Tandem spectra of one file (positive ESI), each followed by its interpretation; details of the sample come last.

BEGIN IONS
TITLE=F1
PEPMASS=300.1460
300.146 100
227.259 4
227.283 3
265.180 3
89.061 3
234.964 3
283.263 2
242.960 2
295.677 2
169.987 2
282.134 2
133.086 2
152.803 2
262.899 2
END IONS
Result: Ion formula probably C14H22NO6+. This spectrum alone may not be enough to confirm it. The spectrum may be mixed. It comes off at 288 s. Energy setting: 25.

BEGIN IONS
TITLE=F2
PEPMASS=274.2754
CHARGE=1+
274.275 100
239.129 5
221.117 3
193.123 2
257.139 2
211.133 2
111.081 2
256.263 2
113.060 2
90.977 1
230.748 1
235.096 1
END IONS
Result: Ion formula probably C16H36NO2+. It comes off at 289 s. Energy setting: 25.

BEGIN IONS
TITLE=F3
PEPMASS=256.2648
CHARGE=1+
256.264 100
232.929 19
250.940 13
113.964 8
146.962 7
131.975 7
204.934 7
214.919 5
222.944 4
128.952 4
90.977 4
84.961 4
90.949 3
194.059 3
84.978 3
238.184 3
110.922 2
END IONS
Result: Composition C16H34NO+; not identified further. A better scan would help confirm this. The spectrum may be mixed. It comes off at 290 s. Energy setting: 25.

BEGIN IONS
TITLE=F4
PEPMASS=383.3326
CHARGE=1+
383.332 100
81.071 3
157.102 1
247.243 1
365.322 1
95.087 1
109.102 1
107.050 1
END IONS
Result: Tentatively 3,5-cholestadien-7-one, CC(C)CCCC(C)C1CCC2C3C(=O)C=C4C=CCCC4(C)C3CCC12C (C27H42O, [M+H]+). Estimated probability 0.51. It comes off at 293 s. Energy setting: 25.
Chance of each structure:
- 3,5-cholestadien-7-one, CC(C)CCCC(C)C1CCC2C3C(=O)C=C4C=CCCC4(C)C3CCC12C as [M+H]+ 0.51
- CC(C)CCCC(C)C1CCC2C3=CC=C4CC(=O)CCC4(C)C3CCC21C as [M+H]+ 0.13
- 7-Oxocholesterol, CC(C)CCCC(C)C1CCC2C3C(=O)C=C4CC(O)CCC4(C)C3CCC12C as [M+H-H2O]+ 0.04
- CC(C)CCCC(C)C1CCC2C3C(C=O)=C4C=CCCC4(C)C3CCC12C as [M+H]+ 0.04
- not listed 0.28

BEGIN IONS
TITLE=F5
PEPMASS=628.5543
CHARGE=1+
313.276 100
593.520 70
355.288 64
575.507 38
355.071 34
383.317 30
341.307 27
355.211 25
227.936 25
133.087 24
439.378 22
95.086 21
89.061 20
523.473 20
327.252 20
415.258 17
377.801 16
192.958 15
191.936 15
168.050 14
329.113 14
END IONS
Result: Mass differences fit H2O + NH3 to 593.520. Assigned ions: 593.520 C37H69O5+, 575.507 C37H67O4+, 355.288 C21H39O4+, 341.307 C21H41O3+, 313.276 C19H37O3+, 95.086 C7H11+. Ion C37H74NO6+, likely [M+NH4]+ of C37H70O6; structure open. Estimated probability 0.83. It comes off at 294 s. Energy setting: 25.

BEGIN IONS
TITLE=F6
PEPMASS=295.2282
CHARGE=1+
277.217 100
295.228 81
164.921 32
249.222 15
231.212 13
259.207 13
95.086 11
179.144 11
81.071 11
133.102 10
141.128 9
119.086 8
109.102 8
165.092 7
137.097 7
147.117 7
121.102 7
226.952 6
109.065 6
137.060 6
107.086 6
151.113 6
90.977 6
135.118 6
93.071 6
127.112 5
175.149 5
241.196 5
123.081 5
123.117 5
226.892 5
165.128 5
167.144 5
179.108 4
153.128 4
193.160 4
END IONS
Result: Mass differences fit 2 H2O to 259.207, CH2O2 + H2O to 231.212. Fragment formulas: 259.207 C18H27O+, 231.212 C17H27+, 95.086 C7H11+. Composition C18H31O3+; not identified further. It comes off at 294 s. Energy setting: 25.

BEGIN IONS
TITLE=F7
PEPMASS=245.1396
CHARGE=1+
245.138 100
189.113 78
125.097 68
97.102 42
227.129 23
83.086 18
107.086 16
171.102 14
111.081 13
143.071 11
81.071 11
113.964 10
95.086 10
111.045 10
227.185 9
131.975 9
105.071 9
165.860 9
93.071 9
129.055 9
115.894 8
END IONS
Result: Mass differences fit H2O to 227.129, C6H10O5 to 83.086. Low-mass fragments fit 111.081 C7H11O+, 111.045 C6H7O2+, 107.086 C8H11+, 97.102 C7H13+, 95.086 C7H11+, 93.071 C7H9+, 83.086 C6H11+, 81.071 C6H9+. It comes off at 296 s. Energy setting: 25.

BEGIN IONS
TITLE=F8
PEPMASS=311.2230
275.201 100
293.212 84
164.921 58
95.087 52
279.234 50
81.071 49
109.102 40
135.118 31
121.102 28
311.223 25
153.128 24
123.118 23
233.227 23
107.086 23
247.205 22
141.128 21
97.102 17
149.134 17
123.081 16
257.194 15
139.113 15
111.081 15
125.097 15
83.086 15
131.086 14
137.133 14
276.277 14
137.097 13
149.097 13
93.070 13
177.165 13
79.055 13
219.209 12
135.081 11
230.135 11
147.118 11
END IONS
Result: Assigned ions: 109.102 C8H13+, 95.087 C7H11+, 81.071 C6H9+. Composition C18H31O4+; not identified further. Estimated probability 1.00. The spectrum may be mixed. It comes off at 296 s. Energy setting: 25.

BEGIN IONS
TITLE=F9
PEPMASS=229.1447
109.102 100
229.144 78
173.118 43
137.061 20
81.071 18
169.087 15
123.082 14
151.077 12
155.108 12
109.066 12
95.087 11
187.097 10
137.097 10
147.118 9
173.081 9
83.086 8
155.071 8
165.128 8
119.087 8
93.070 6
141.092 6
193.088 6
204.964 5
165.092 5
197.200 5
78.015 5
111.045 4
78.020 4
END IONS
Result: Low-mass fragments fit 155.108 C9H15O2+, 137.097 C9H13O+, 123.082 C8H11O+, 109.102 C8H13+, 109.066 C7H9O+, 95.087 C7H11+, 83.086 C6H11+, 81.071 C6H9+. It comes off at 298 s. Energy setting: 25.

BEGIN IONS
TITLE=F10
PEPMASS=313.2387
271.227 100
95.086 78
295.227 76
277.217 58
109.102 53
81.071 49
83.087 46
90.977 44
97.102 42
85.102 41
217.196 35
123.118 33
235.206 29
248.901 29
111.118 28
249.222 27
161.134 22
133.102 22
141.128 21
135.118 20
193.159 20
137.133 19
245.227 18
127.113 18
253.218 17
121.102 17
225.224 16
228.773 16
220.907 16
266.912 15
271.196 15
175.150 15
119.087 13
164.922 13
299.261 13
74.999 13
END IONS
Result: Assigned ions: 109.102 C8H13+, 97.102 C7H13+, 95.086 C7H11+, 85.102 C6H13+, 83.087 C6H11+, 81.071 C6H9+. Ion formula probably C18H33O4+. Estimated probability 0.71. The spectrum may be mixed. It comes off at 298 s. Energy setting: 25.

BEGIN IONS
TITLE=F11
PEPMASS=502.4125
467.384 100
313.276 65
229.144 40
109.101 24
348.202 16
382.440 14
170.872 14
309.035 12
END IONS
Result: Ion formula probably C28H56NO6+. This spectrum alone may not be enough to confirm it. It comes off at 298 s. Energy setting: 25.

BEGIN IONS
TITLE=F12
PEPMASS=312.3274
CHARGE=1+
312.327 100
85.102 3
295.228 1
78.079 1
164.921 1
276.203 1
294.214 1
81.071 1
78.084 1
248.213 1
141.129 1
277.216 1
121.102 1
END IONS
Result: Main product ions: 141.129 C9H17O+, 121.102 C9H13+, 85.102 C6H13+, 81.071 C6H9+. Ion formula probably C20H42NO+. It comes off at 299 s. Energy setting: 25.

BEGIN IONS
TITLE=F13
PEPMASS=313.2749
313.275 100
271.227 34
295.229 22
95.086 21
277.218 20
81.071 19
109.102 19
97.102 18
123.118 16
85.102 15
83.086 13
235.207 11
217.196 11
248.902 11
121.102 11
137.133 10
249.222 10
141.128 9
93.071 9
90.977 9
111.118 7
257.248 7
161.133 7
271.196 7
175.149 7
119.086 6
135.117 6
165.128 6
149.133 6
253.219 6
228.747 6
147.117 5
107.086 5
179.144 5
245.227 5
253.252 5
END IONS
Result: Peaks explained: 109.102 C8H13+, 97.102 C7H13+, 95.086 C7H11+, 81.071 C6H9+. Composition C19H37O3+; not identified further. Possibly formed in the source. Estimated probability 0.99. The spectrum may be mixed. It comes off at 299 s. Energy setting: 25.

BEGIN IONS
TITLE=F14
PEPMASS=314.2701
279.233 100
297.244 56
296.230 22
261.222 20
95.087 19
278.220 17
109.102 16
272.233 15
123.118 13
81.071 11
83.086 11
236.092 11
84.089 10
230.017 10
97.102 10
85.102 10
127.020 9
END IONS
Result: Mass differences fit NH3 to 297.244. Composition C18H36NO3+; not identified further. Another ion of the same compound would help confirm this. It comes off at 299 s. Energy setting: 25.

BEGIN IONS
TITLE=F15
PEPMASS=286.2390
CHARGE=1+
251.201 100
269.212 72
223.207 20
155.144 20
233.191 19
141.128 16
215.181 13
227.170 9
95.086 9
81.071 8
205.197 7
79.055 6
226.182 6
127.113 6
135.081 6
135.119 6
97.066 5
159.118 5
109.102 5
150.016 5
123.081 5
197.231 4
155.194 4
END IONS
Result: Peaks explained: 223.207 C15H27O+, 155.144 C10H19O+. Ion C16H32NO3+, likely [M+NH4]+ of C16H28O3; structure open. It comes off at 301 s. Energy setting: 25.

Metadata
Organism or sample type: Mus musculus
Mass spectrometer: Thermo Q Exactive Plus Orbitrap
Run details: material: liver; time: 16 weeks; genotype: LBP overexpression knock-in (LBP KI/KI); treatment: high-fat diet; method: positive mode, reversed phase C18; chromatography: Reversed phase; ACQUITY UPLC CSH C18 (100 x 2.1mm,1.7um)
Study: Lipidomics study on the effect of LBP protein on hepatic lipid composition in mice
